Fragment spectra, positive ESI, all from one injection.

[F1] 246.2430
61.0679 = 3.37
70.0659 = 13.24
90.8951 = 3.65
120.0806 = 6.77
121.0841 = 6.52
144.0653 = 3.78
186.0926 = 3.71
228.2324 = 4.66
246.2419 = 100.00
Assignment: Composition C14H32NO2+; not identified further. Retention time: 2096 s.

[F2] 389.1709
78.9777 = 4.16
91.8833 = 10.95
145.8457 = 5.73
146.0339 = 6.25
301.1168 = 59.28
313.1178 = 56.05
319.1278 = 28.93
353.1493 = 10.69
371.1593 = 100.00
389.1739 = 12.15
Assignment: Best ion formula, uncertain: C20H25N2O6+. Retention time: 2119 s.
Assigned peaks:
  389.1739: C20H25N2O6+ (precursor)
  371.1593: C20H23N2O5+ loss of H2O
  353.1493: C20H21N2O4+ loss of 2 H2O
  319.1278: C16H19N2O5+ loss of C4H6O
  313.1178: C17H17N2O4+ loss of C3H8O2
  301.1168: C16H17N2O4+ loss of C4H8O2

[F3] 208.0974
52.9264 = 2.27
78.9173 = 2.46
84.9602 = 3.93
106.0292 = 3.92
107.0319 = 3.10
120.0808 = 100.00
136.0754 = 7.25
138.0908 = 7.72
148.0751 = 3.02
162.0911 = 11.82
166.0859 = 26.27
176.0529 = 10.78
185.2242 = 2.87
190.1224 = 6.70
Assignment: Likely N-acetylphenylalanine, CC(=O)NC(Cc1ccccc1)C(=O)O or a close isomer (C11H13NO3, [M+H]+). Retention time: 2131 s.
Ranked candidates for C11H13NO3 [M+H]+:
  N-acetylphenylalanine, CC(=O)NC(Cc1ccccc1)C(=O)O 45%
  other 55%
Assigned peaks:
  166.0859: C9H12NO2+ loss of C2H2O
  162.0911: C10H12NO+ loss of CH2O2
  138.0908: C8H12NO+ loss of C3H2O2
  136.0754: C8H10NO+ loss of C3H4O2
  120.0808: C8H10N+ loss of C3H4O3

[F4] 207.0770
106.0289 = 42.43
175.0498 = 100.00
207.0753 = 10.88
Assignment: Best ion formula, uncertain: C10H11N2O3+. Retention time: 2140 s.
Assigned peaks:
  207.0753: C10H11N2O3+ (precursor)
  175.0498: C9H7N2O2+ loss of CH4O
  106.0289: C6H4NO+

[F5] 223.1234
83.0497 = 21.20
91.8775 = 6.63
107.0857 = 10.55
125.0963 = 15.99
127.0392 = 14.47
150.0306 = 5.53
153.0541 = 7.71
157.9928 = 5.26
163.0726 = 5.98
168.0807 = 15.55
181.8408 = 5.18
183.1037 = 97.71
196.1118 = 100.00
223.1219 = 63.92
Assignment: Best ion formula, uncertain: C15H15N2+. This spectrum alone may not be enough to confirm it. Retention time: 2154 s.
Assigned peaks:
  223.1219: C15H15N2+ (precursor)
  196.1118: C14H14N+ loss of HCN
  168.0807: C12H10N+ loss of C3H5N
  107.0857: C8H11+

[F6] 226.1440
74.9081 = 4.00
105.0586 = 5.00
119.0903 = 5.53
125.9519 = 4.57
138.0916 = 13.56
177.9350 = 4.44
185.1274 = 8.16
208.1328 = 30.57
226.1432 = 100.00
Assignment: C12H20NO3+; most likely C12H19NO3 as [M+H]+. No structure assigned. A better scan would help confirm this. Retention time: 2161 s.
Assigned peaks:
  226.1432: C12H20NO3+ (precursor)
  208.1328: C12H18NO2+ loss of H2O
  138.0916: C8H12NO+ loss of C4H8O2

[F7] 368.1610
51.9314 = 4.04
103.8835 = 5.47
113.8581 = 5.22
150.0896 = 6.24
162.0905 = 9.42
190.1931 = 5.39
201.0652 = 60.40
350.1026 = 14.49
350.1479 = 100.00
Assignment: Best ion formula, uncertain: C20H22N3O4+. Retention time: 2168 s.
Assigned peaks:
  350.1479: C20H20N3O3+ loss of H2O
  201.0652: C11H9N2O2+
  162.0905: C10H12NO+

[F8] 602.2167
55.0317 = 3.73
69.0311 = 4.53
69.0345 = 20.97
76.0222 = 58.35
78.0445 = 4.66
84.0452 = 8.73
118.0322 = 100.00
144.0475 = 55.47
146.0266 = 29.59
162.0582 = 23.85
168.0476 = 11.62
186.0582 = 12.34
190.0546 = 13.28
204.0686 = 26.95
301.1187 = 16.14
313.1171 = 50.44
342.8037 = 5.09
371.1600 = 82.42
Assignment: Low-mass fragments fit 84.0452 C4H6NO+, 69.0345 C4H5O+. No confident formula. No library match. Retention time: 2173 s.

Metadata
Organism: Streptomyces coelicolor
Instrument: Diones UltiMate 3000
Study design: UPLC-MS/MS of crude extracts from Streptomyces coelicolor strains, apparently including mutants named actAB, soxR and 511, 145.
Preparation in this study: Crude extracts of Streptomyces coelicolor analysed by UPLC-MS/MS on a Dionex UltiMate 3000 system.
Data set: Streptomyces data August 2019
